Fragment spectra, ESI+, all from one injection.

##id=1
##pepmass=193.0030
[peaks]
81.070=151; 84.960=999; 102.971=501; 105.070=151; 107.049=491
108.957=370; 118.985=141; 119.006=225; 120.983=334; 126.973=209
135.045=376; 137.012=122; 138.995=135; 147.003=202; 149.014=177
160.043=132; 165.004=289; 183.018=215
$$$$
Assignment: Mass differences fit CO2 to 149.014. tR 1.8 min.

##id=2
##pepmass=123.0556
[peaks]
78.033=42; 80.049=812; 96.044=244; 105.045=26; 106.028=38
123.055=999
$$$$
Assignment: [M+H]+ of C6H6N2O, probably Nicotinamide, NC(=O)c1cccnc1. Estimated probability 0.90. tR 1.1 min.
Structure candidates for C6H6N2O [M+H]+, most likely first: Nicotinamide, NC(=O)c1cccnc1: 0.90; none of these: 0.10
Fragment ions: m/z 78.033 C5H4N+ (CH3NO lost); m/z 80.049 C5H6N+ (HNCO lost); m/z 96.044 C5H6NO+ (HCN lost); m/z 106.028 C6H4NO+ (NH3 lost); m/z 123.055 precursor

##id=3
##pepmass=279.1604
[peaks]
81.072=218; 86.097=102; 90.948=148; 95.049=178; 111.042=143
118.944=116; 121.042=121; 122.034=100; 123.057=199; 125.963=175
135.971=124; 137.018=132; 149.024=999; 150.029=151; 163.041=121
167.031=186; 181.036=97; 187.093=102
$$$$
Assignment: Small ions: 86.097 C5H12N+, 81.072 C6H9+. tR 1.4 min.

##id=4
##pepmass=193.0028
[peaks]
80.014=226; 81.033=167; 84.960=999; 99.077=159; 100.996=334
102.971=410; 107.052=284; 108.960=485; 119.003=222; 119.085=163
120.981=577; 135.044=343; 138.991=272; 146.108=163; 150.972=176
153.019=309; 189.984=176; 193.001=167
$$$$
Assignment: Mass differences fit C2H2O3 to 119.003. Small ions: 80.014 C4H2NO+. tR 1.6 min.

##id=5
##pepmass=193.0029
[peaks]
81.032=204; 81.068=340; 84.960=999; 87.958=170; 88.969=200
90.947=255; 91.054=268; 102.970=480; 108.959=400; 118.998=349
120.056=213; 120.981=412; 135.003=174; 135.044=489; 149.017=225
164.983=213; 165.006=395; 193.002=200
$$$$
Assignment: No annotation. tR 1.7 min.

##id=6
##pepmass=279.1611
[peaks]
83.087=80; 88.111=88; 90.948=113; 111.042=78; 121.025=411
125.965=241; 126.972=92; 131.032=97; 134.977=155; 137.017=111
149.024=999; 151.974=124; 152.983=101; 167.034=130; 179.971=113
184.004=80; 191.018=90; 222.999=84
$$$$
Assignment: Tentative composition C16H23O4+. Much of the strong signal is not assigned to this ion. tR 1.9 min.

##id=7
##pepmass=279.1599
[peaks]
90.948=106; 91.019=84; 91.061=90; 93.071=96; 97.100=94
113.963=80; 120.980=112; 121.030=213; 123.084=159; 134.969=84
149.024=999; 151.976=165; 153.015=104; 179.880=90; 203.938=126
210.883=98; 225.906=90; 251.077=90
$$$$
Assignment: Likely formula C16H22O4 ([M+H]+, ion C16H23O4+). Estimated probability 0.78. tR 1.5 min.
Fragment ions: m/z 93.071 C7H9+ (C9H14O4 lost); m/z 97.100 C7H13+ (C9H10O4 lost); m/z 121.030 C7H5O2+ (C9H18O2 lost); m/z 149.024 C8H5O3+ (C8H18O lost)

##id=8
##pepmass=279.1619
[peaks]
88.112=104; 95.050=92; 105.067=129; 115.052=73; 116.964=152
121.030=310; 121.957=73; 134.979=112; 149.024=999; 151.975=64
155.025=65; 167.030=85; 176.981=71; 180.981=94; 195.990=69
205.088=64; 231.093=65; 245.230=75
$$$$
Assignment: Tentative composition C16H23O4+. Likely class: Benzene and substituted derivatives. Estimated probability 0.84. tR 1.4 min.
Fragment ions: m/z 95.050 C6H7O+ (C10H16O3 lost); m/z 121.030 C7H5O2+ (C9H18O2 lost); m/z 149.024 C8H5O3+ (C8H18O lost); m/z 205.088 C12H13O3+ (C4H10O lost)

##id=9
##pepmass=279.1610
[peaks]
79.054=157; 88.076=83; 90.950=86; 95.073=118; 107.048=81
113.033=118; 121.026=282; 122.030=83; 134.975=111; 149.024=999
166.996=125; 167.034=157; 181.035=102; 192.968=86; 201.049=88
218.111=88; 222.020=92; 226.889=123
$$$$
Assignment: Likely formula C16H22O4 ([M+H]+, ion C16H23O4+). Likely class: Benzene and substituted derivatives. Estimated probability 0.77. tR 1.6 min.
Fragment ions: m/z 79.054 C6H7+; m/z 107.048 C7H7O+ (C9H16O3 lost); m/z 149.024 C8H5O3+ (C8H18O lost); m/z 167.034 C8H7O4+ (C8H16 lost)

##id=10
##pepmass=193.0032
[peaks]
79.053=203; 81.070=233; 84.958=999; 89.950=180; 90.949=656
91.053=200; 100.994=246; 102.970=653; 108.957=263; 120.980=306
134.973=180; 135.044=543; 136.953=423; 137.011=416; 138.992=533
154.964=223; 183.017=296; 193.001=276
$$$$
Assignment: No annotation. tR 1.8 min.

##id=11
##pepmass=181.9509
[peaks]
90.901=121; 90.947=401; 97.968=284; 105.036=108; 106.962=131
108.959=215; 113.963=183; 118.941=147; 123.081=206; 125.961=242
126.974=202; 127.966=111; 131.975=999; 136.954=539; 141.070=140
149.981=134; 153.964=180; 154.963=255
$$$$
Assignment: Reads as inorganic or metal-containing ion. This scan alone may not settle the call. Estimated probability 0.78. tR 1.3 min.

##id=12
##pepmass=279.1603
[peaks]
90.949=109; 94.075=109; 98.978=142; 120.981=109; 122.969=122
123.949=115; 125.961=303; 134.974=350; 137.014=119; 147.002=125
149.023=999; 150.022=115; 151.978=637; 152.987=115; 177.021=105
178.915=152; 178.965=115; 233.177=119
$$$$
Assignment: Tentative composition C16H23O4+. This scan alone may not settle the call. Much of the strong signal is not assigned to this ion. tR 1.8 min.

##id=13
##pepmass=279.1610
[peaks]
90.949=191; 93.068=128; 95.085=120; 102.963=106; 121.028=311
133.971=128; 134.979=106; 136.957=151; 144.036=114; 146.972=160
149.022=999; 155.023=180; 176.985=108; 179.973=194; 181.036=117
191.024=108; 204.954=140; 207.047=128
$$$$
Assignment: Tentative composition C16H23O4+. Much of the strong signal is not assigned to this ion. tR 1.5 min.

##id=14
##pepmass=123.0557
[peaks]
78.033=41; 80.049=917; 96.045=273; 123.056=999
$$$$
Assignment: [M+H]+ of C6H6N2O, probably Nicotinamide, NC(=O)c1cccnc1. Likely class: Pyridines and derivatives. Estimated probability 0.90. tR 1.2 min.
Structure candidates for C6H6N2O [M+H]+, most likely first: Nicotinamide, NC(=O)c1cccnc1: 0.90; none of these: 0.10
Fragment ions: m/z 78.033 C5H4N+ (CH3NO lost); m/z 80.049 C5H6N+ (HNCO lost); m/z 96.045 C5H6NO+ (HCN lost); m/z 123.056 precursor

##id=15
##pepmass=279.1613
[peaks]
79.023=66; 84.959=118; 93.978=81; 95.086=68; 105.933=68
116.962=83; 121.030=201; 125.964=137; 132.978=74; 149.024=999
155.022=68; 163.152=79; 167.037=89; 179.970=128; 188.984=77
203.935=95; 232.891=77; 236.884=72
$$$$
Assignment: Tentative composition C16H23O4+. Likely class: Benzene and substituted derivatives. Estimated probability 0.84. tR 1.3 min.
Fragment ions: m/z 95.086 C7H11+ (C9H12O4 lost); m/z 149.024 C8H5O3+ (C8H18O lost)

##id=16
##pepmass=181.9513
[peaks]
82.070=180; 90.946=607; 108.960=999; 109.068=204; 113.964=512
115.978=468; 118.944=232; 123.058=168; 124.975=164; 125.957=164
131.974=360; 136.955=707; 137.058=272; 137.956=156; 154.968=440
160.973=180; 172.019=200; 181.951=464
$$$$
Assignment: Reads as inorganic or metal-containing ion. This scan alone may not settle the call. Estimated probability 0.78. tR 1.4 min.

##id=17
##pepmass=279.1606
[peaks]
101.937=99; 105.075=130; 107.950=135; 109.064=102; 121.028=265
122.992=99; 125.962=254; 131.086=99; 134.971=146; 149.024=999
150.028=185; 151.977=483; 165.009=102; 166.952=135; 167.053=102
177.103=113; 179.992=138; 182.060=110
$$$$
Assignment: Tentative composition C16H23O4+. Much of the strong signal is not assigned to this ion. tR 1.9 min.

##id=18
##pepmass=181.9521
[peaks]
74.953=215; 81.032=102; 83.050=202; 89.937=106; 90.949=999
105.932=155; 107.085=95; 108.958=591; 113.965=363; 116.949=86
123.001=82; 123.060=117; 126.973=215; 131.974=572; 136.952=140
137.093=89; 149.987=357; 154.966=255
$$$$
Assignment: Reads as inorganic or metal-containing ion. This scan alone may not settle the call. Estimated probability 0.78. tR 1.3 min.

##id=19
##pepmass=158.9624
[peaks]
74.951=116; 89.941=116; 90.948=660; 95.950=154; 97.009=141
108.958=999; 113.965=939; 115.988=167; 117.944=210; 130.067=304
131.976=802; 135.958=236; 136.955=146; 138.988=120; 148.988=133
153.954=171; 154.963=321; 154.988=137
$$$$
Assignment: Reads as inorganic or metal-containing ion. This scan alone may not settle the call. Estimated probability 0.78. tR 1.7 min.

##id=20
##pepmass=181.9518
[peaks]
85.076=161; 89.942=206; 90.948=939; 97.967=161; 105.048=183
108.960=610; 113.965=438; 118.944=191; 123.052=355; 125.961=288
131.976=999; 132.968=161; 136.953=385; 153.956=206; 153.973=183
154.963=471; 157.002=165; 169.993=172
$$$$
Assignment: Reads as inorganic or metal-containing ion. This scan alone may not settle the call. Estimated probability 0.78. tR 1.4 min.

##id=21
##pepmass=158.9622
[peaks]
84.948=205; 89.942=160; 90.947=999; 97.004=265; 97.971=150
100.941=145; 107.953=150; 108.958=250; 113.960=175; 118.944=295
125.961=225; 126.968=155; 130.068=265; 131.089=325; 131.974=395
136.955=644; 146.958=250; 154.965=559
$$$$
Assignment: Reads as inorganic or metal-containing ion. Estimated probability 0.80. tR 1.5 min.

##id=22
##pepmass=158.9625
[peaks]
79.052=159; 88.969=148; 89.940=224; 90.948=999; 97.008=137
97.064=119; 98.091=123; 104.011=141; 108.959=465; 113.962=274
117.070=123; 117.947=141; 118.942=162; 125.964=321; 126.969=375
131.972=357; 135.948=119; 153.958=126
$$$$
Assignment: Reads as inorganic or metal-containing ion. This scan alone may not settle the call. Estimated probability 0.78. tR 1.4 min.

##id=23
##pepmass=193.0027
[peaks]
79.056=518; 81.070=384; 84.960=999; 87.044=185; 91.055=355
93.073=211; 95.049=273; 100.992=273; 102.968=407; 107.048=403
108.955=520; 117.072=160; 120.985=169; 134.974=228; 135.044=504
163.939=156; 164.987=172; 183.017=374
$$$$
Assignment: No confident match or formula. tR 1.6 min.

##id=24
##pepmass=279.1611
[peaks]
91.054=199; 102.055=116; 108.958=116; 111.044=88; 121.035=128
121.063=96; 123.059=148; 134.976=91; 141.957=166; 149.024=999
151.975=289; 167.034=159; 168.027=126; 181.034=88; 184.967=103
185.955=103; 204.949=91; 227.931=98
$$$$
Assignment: Likely formula C16H22O4 ([M+H]+, ion C16H23O4+). Likely class: Benzene and substituted derivatives. Estimated probability 0.76. tR 1.3 min.
Fragment ions: m/z 91.054 C7H7+ (C9H16O4 lost); m/z 111.044 C6H7O2+ (C10H16O2 lost); m/z 149.024 C8H5O3+ (C8H18O lost); m/z 167.034 C8H7O4+ (C8H16 lost)

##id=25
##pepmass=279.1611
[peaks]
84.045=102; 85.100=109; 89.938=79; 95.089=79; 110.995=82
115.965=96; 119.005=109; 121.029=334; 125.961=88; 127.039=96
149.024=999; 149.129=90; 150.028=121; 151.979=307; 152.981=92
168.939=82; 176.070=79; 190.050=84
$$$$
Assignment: Tentatively Dibutyl phthalate, CCCCOC(=O)c1ccccc1C(=O)OCCCC or a related isomer (C16H22O4, [M+H]+). Likely class: Benzene and substituted derivatives. Estimated probability 0.58. tR 1.7 min.
Structure candidates for C16H22O4 [M+H]+, most likely first: Octyl hydrogen phthalate, CCCCCCCCOC(=O)c1ccccc1C(=O)O: 0.07; Dibutyl phthalate, CCCCOC(=O)c1ccccc1C(=O)OCCCC: 0.05; none of these: 0.88
Fragment ions: m/z 121.029 C7H5O2+ (C9H18O2 lost); m/z 127.039 C6H7O3+ (C10H16O lost); m/z 149.024 C8H5O3+ (C8H18O lost)

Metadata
The study covers: Mus musculus, Trypanosoma cruzi
Mass spectrometer: maXis
Project: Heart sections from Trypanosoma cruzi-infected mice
